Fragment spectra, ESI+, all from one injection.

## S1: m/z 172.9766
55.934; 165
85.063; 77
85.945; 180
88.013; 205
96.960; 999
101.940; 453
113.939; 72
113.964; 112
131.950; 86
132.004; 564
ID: Reads as inorganic or metal-containing ion. Confidence 0.80. Retention 70 s.

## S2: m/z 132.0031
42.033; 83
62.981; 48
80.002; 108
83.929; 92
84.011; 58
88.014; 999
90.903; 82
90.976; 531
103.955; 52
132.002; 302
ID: Reads as inorganic or metal-containing ion. A better scan would help confirm this. Confidence 0.78. Retention 73 s.

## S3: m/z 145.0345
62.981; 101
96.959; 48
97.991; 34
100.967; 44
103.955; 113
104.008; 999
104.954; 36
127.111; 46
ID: Reads as inorganic or metal-containing ion. A better scan would help confirm this. Confidence 0.53. Retention 79 s.

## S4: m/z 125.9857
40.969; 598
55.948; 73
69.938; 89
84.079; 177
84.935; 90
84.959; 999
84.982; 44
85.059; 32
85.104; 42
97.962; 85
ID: Reads as inorganic or metal-containing ion. Confidence 0.80. Retention 80 s.

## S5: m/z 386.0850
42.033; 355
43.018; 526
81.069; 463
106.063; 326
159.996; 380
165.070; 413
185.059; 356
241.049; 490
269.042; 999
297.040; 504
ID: Likely formula C19H15NO8 ([M+H]+, ion C19H16NO8+). A better scan would help confirm this. Confidence 0.80. Retention 86 s.
Fragment ions: 42.033 = C2H4N+ | 43.018 = C2H3O+ | 81.069 = C6H9+ | 106.063 = C7H8N+ | 165.070 = C13H9+ | 185.059 = C12H9O2+ | 241.049 = C14H9O4+ (C5H7NO4 lost) | 269.042 = C15H9O5+ (C4H7NO3 lost) | 297.040 = C16H9O6+ (C3H7NO2 lost)
Structure candidates for C19H15NO8 [M+H]+, most likely first: 24% O=C(O)CN(CC(=O)O)Cc1cc2c(c(O)c1O)C(=O)c1ccccc1C2=O | 76% something else

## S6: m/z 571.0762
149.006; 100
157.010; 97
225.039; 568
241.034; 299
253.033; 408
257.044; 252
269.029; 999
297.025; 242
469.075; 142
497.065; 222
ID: Ranked ion formulas (unconfirmed): C26H19O15+, score 0.32. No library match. Retention 98 s.

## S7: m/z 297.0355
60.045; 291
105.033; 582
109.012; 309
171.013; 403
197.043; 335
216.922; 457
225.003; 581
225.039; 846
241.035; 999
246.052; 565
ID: Best ion formula, uncertain: C14H10NaO6+. Another ion of the same compound would help confirm this. Retention 101 s.

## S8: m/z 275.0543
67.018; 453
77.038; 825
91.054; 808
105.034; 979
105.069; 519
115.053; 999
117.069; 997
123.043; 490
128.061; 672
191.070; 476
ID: Best ion formula, uncertain: C14H11O6+. Confidence 0.80. Retention 105 s.
Fragment ions: 67.018 = C4H3O+ | 77.038 = C6H5+ (C8H6O6 lost) | 91.054 = C7H7+ (C7H4O6 lost) | 105.034 = C7H5O+ (C7H6O5 lost) | 115.053 = C9H7+ (C5H4O6 lost) | 123.043 = C7H7O2+ (C7H4O4 lost) | 191.070 = C11H11O3+ (C3O3 lost)

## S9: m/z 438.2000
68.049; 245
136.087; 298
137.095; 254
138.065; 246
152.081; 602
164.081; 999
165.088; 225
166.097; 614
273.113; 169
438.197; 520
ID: Ranked ion formulas (unconfirmed): C24H28N3O5+, score 0.26. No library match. Retention 106 s.

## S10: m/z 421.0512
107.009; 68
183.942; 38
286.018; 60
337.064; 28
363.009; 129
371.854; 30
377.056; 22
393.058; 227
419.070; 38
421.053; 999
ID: Likely formula C20H14O9 ([M+Na]+, ion C20H14NaO9+). Another ion of the same compound would help confirm this. Confidence 0.86. Retention 107 s.
Fragment ions: 107.009 = C4H4NaO2+ | 337.064 = C17H14NaO6+ (C3O3 lost) | 393.058 = C19H14NaO8+ (CO lost) | 421.053 = C20H14NaO9+ (precursor)

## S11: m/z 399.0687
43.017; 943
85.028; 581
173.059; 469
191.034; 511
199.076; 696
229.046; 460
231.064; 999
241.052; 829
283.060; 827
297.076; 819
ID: Likely formula C20H14O9 ([M+H]+, ion C20H15O9+). A better scan would help confirm this. Confidence 0.86. Retention 107 s.
Fragment ions: 43.017 = C2H3O+ | 85.028 = C4H5O2+ | 173.059 = C11H9O2+ | 191.034 = C10H7O4+ | 199.076 = C13H11O2+ (C7H4O7 lost) | 231.064 = C13H11O4+ (C7H4O5 lost) | 241.052 = C14H9O4+ (C6H6O5 lost) | 283.060 = C16H11O5+ (C4H4O4 lost) | 297.076 = C17H13O5+ (C3H2O4 lost)

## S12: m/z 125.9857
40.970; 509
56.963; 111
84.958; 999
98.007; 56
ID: Reads as inorganic or metal-containing ion. Confidence 0.80. Retention 109 s.

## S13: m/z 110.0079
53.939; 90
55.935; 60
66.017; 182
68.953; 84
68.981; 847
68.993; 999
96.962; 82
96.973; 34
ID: Best ion formula, uncertain: CH4NO5+. Much of the strong signal is not assigned to this ion. Retention 115 s.

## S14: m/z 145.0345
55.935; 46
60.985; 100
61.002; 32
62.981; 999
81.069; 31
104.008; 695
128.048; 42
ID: Reads as inorganic or metal-containing ion. A better scan would help confirm this. Confidence 0.67. Retention 117 s.

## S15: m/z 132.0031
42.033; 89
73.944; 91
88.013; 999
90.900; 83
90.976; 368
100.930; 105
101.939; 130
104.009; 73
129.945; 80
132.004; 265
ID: Reads as inorganic or metal-containing ion. A better scan would help confirm this. Confidence 0.78. Retention 118 s.

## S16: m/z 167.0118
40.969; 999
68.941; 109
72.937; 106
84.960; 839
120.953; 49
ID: Reads as inorganic or metal-containing ion. Confidence 0.80. Retention 123 s.

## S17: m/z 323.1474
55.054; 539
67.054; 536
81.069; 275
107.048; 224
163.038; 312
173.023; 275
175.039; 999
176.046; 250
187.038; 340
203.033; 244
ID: Reads as metal adduct ion. Confidence 0.61. Retention 126 s.

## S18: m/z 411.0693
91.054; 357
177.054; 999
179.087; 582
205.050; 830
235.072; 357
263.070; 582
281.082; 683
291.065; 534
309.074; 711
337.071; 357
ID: Likely formula C21H14O9 ([M+H]+, ion C21H15O9+). Confidence 0.74. Retention 134 s.
Fragment ions: 91.054 = C7H7+ | 177.054 = C10H9O3+ | 179.087 = C14H11+ | 205.050 = C11H9O4+ | 235.072 = C16H11O2+ (C5H4O7 lost) | 263.070 = C17H11O3+ (C4H4O6 lost) | 281.082 = C17H13O4+ (C4H2O5 lost) | 291.065 = C18H11O4+ (C3H4O5 lost) | 309.074 = C18H13O5+ (C3H2O4 lost) | 337.071 = C19H13O6+ (C2H2O3 lost)

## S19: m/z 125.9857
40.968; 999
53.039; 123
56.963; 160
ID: Reads as inorganic or metal-containing ion. Confidence 0.80. Retention 137 s.

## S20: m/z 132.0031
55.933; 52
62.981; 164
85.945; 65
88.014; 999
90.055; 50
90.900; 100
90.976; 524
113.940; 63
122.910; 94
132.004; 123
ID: Reads as inorganic or metal-containing ion. A better scan would help confirm this. Confidence 0.78. Retention 138 s.

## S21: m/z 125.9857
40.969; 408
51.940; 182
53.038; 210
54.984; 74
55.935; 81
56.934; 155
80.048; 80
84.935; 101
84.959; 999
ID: Reads as inorganic or metal-containing ion. Confidence 0.80. Retention 139 s.

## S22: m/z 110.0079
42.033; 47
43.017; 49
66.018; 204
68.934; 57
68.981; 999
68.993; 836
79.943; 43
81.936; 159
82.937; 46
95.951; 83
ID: Best ion formula, uncertain: CH4NO5+. Much of the strong signal is not assigned to this ion. Retention 141 s.

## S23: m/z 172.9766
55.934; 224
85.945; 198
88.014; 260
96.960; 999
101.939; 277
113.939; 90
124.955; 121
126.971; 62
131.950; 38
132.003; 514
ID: Reads as inorganic or metal-containing ion. Confidence 0.80. Retention 145 s.

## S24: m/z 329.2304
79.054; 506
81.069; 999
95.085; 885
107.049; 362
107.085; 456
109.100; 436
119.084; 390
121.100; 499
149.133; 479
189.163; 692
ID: Ion formula C18H33O5+; adduct and structure open. A better scan would help confirm this. Confidence 0.98. Retention 149 s.
Fragment ions: 79.054 = C6H7+ | 81.069 = C6H9+ | 95.085 = C7H11+ | 107.049 = C7H7O+ | 107.085 = C8H11+ | 109.100 = C8H13+ | 119.084 = C9H11+ | 121.100 = C9H13+ | 149.133 = C11H17+ (C7H16O5 lost)

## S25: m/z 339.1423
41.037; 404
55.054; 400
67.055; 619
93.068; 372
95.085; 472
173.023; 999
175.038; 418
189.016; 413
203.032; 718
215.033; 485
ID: Likely formula C17H22O7 ([M+H]+, ion C17H23O7+). A better scan would help confirm this. Confidence 0.79. Retention 150 s.
Fragment ions: 41.037 = C3H5+ | 55.054 = C4H7+ | 67.055 = C5H7+ | 93.068 = C7H9+ | 95.085 = C7H11+ | 175.038 = C10H7O3+ (C7H16O4 lost)

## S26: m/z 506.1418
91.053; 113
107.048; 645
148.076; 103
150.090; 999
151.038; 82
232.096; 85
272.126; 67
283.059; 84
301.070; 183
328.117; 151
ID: Ranked ion formulas (unconfirmed): C27H24NO9+, score 0.19; C25H25NNaO9+, score 0.13. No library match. Retention 151 s.

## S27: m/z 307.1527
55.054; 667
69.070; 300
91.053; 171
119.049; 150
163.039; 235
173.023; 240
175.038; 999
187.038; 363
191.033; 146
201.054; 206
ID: Likely formula C17H22O5 ([M+H]+, ion C17H23O5+). A better scan would help confirm this. Confidence 0.87. Retention 152 s.
Fragment ions: 55.054 = C4H7+ | 69.070 = C5H9+ | 91.053 = C7H7+ | 119.049 = C8H7O+ (C9H16O4 lost) | 163.039 = C9H7O3+ (C8H16O2 lost) | 175.038 = C10H7O3+ (C7H16O2 lost) | 191.033 = C10H7O4+ (C7H16O lost)
Structure candidates for C17H22O5 [M+H]+, most likely first: 14% CCCCCCCC1CC2=CC(=O)C(C(=O)O)=C(O)C2=CO1 | 86% something else

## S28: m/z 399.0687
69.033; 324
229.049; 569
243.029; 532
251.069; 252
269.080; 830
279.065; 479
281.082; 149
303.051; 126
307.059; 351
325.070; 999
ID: Likely formula C20H14O9 ([M+H]+, ion C20H15O9+). Confidence 0.75. Retention 152 s.
Fragment ions: 69.033 = C4H5O+ | 229.049 = C13H9O4+ (C7H6O5 lost) | 243.029 = C13H7O5+ (C7H8O4 lost) | 251.069 = C16H11O3+ (C4H4O6 lost) | 269.080 = C16H13O4+ (C4H2O5 lost) | 279.065 = C17H11O4+ (C3H4O5 lost) | 281.082 = C17H13O4+ (C3H2O5 lost) | 303.051 = C15H11O7+ (C5H4O2 lost) | 307.059 = C18H11O5+ (C2H4O4 lost) | 325.070 = C18H13O6+ (C2H2O3 lost)

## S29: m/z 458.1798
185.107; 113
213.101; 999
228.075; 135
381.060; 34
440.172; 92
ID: Likely formula C25H23N5O4 ([M+H]+, ion C25H24N5O4+). A better scan would help confirm this. Confidence 0.78. Retention 152 s.
Fragment ions: 185.107 = C12H13N2+ | 213.101 = C13H13N2O+ | 228.075 = C12H10N3O2+ | 440.172 = C25H22N5O3+ (H2O lost)
Structure candidates for C25H23N5O4 [M+H]+, most likely first: 8% CC1(C)NC2N(C1=O)c1ccccc1C21CC2C(=O)NC(C)(O1)c1nc3ccccc3c(=O)n12 | 3% C=C1NC(=O)C(CC2(O)c3ccccc3N3C(=O)C(C)(C)NC32)n2c1nc1ccccc1c2=O (in silico) | 3% CC1NC(=O)C2(CC3(O2)c2ccccc2N2C(=O)C(C)(C)NC23)n2c1nc1ccccc1c2=O | 86% something else

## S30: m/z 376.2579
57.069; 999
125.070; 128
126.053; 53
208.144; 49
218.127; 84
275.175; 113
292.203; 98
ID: [M+H]+ of C21H33N3O3, probably CC(C)(C)C(=O)Nc1cc(NC(=O)C(C)(C)C)cc(NC(=O)C(C)(C)C)c1. Likely class: Benzene and substituted derivatives. Confidence 0.72. Retention 156 s.
Fragment ions: 57.069 = C4H9+ from *C(C)(C)C | 125.070 = C6H9N2O+ | 126.053 = C6H8NO2+ | 208.144 = C11H18N3O+ (C10H16O2 lost) | 218.127 = C12H16N3O+ (C9H18O2 lost) | 275.175 = C16H23N2O2+ from *c1cc(NC(=O)C(C)(C)C)cc(NC(=O)C(C)(C)C)c1
Structure candidates for C21H33N3O3 [M+H]+, most likely first: 72% CC(C)(C)C(=O)Nc1cc(NC(=O)C(C)(C)C)cc(NC(=O)C(C)(C)C)c1 | 28% something else

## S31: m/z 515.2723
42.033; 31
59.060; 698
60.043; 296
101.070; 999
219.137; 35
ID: No formula scored well. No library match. Retention 161 s.

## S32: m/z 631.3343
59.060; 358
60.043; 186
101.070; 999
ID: No formula scored well. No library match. Retention 162 s.

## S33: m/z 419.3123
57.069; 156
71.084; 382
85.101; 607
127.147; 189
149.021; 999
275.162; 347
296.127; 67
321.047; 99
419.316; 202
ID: Likely Diisononyl phthalate, CC(C)CCCCCCOC(=O)c1ccccc1C(=O)OCCCCCCC(C)C or a close isomer (C26H42O4, [M+H]+). Likely class: Benzene and substituted derivatives. Confidence 0.75. Retention 164 s.
Fragment ions: 57.069 = C4H9+ | 71.084 = C5H11+ | 85.101 = C6H13+ | 127.147 = C9H19+ | 275.162 = C17H23O3+ (C9H20O lost) | 419.316 = C26H43O4+ (precursor)
Structure candidates for C26H42O4 [M+H]+, most likely first: 75% Diisononyl phthalate, CC(C)CCCCCCOC(=O)c1ccccc1C(=O)OCCCCCCC(C)C | 8% Bis(3,5,5-trimethylhexyl) phthalate, CC(CCOC(=O)c1ccccc1C(=O)OCCC(C)CC(C)(C)C)CC(C)(C)C | 17% something else

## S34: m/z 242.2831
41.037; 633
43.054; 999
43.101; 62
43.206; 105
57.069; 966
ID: Ion formula C16H36N+; adduct and structure open. Confidence 1.00. Retention 166 s.
Fragment ions: 41.037 = C3H5+ | 43.054 = C3H7+ (C13H29N lost) | 57.069 = C4H9+ (C12H27N lost)

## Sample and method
Sample origin: Penicillium atrosanguineum
MS platform: 6545 Q-TOF LC/MS
Preparation in this study: Cultures grown 11 days at 25 C, extracted with methanol or diluted in acetonitrile, analysed by LC-MS on an Agilent 6545 Q-TOF.
Time: 11 days
Strain: 34669
Genotype: wild type
Extract: methanol 1:1
Medium: PDB Difco
Dataset: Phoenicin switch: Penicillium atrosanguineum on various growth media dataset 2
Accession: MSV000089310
